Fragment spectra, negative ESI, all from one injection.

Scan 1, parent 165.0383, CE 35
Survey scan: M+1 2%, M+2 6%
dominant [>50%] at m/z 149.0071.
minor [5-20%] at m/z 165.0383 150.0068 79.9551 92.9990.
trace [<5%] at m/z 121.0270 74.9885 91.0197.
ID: Ranked ion formulas (unconfirmed): C9H9OS- (score 0.44, explains 49%). tR 1095 s.

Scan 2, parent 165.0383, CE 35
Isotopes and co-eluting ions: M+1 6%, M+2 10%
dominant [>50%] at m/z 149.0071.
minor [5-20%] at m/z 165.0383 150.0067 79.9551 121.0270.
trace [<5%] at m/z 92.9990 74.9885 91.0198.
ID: Ranked ion formulas (unconfirmed): C9H9OS- (score 0.44, explains 49%). tR 1104 s.

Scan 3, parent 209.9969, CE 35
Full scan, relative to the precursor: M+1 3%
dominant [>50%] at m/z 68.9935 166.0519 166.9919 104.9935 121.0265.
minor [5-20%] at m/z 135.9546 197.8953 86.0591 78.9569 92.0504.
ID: Mass differences fit HNCO to 166.9919. tR 1107 s.

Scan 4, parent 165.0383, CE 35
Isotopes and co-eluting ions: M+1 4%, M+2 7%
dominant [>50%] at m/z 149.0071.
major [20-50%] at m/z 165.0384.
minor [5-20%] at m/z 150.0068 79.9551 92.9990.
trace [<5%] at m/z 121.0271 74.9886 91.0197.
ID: Ranked ion formulas (unconfirmed): C9H9OS- (score 0.46, explains 49%). tR 1123 s.

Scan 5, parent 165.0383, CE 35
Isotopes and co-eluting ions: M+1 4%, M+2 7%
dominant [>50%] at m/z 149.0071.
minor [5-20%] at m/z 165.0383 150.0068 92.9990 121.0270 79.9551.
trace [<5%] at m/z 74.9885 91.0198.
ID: Ranked ion formulas (unconfirmed): C9H9OS- (score 0.46, explains 50%). tR 1132 s.

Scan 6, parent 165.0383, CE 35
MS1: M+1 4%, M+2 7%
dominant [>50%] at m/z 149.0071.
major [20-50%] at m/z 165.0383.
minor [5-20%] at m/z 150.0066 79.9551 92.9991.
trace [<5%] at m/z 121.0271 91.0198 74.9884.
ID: Ranked ion formulas (unconfirmed): C9H9OS- (score 0.46, explains 49%). tR 1142 s.

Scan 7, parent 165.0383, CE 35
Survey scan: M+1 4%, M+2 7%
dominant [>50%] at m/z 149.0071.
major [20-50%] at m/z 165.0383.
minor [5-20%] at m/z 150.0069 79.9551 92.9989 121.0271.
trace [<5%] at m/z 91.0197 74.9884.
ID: Ranked ion formulas (unconfirmed): C9H9OS- (score 0.46, explains 49%). tR 1151 s.

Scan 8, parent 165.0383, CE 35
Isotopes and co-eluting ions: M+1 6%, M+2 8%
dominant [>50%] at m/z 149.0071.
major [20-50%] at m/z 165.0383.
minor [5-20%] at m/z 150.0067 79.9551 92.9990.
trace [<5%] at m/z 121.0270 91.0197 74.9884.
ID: Ranked ion formulas (unconfirmed): C9H9OS- (score 0.40, explains 49%). tR 1161 s.

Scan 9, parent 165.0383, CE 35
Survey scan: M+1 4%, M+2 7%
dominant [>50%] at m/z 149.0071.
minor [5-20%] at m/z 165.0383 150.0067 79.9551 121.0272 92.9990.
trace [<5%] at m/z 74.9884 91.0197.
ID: Ranked ion formulas (unconfirmed): C9H9OS- (score 0.47, explains 48%). tR 1171 s.

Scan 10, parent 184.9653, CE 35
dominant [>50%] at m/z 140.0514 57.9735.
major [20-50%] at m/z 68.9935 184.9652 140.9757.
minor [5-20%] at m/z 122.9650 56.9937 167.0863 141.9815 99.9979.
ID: Likely inorganic or metal-containing ion. A better scan would help confirm this. Estimated probability 0.78. tR 1180 s.

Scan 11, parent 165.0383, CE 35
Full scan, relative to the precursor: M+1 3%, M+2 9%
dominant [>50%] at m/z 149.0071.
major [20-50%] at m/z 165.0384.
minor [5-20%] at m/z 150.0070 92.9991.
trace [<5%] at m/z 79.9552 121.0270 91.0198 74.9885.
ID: Ranked ion formulas (unconfirmed): C9H9OS- (score 0.44, explains 51%). tR 1181 s.

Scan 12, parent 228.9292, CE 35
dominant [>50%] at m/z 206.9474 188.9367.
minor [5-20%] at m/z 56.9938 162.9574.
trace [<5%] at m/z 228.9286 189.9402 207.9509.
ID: Likely inorganic or metal-containing ion. Estimated probability 0.80. tR 1183 s.

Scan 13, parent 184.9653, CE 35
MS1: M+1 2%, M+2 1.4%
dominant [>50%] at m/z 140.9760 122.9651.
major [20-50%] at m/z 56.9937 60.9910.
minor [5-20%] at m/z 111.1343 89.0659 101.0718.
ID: Likely inorganic or metal-containing ion. Estimated probability 0.80. tR 1190 s.

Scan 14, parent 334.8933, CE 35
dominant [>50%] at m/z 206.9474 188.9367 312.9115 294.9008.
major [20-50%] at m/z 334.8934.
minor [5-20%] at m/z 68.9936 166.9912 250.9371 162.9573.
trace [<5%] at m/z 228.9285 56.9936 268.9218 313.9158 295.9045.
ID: Likely inorganic or metal-containing ion. Estimated probability 0.80. tR 1190 s.

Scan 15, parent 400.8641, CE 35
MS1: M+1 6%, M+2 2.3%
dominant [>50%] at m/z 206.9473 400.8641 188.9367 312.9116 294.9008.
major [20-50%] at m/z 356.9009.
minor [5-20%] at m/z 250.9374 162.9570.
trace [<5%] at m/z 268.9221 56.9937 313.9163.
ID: Likely inorganic or metal-containing ion. Estimated probability 0.80. tR 1190 s.

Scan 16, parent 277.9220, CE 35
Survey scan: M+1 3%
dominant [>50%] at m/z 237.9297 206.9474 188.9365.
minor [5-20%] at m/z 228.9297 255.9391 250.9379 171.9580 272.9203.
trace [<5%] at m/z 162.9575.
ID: Likely inorganic or metal-containing ion. Estimated probability 0.80. tR 1191 s.

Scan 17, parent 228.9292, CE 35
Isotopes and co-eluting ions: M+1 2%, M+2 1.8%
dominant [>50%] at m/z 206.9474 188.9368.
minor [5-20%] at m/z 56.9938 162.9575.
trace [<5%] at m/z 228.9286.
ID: Likely inorganic or metal-containing ion. Estimated probability 0.80. tR 1193 s.

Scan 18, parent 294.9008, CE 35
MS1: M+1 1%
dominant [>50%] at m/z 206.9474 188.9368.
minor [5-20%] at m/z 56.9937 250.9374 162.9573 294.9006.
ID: Likely inorganic or metal-containing ion. Estimated probability 0.80. tR 1193 s.

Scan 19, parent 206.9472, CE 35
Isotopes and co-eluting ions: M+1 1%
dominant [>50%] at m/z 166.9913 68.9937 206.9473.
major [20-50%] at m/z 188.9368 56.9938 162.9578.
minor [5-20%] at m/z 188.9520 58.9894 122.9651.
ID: Mass differences fit H2O to 188.9368, CO2 to 162.9578. tR 1195 s.

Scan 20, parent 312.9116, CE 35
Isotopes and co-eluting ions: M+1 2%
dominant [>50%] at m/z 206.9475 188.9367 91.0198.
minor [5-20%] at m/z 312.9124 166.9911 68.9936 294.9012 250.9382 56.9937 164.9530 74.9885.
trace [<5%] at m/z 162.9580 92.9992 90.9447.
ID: Likely inorganic or metal-containing ion. Estimated probability 0.80. tR 1195 s.

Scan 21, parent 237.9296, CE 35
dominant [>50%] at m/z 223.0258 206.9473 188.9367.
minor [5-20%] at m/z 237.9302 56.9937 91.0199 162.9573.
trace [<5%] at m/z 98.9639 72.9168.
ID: Likely metal adduct ion. Estimated probability 0.58. tR 1196 s.

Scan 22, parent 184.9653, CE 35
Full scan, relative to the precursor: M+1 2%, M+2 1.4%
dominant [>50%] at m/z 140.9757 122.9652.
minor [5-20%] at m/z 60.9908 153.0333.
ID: Likely inorganic or metal-containing ion. Estimated probability 0.80. tR 1199 s.

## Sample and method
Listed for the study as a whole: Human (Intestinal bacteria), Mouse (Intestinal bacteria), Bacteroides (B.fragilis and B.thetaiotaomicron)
Acquired on: Thermo Q-Exactive HF
This injection: treatment: 13C-labelled inulin tracer; time: 24 h; material: microbial cells; method: HILIC-HRMS
Dataset: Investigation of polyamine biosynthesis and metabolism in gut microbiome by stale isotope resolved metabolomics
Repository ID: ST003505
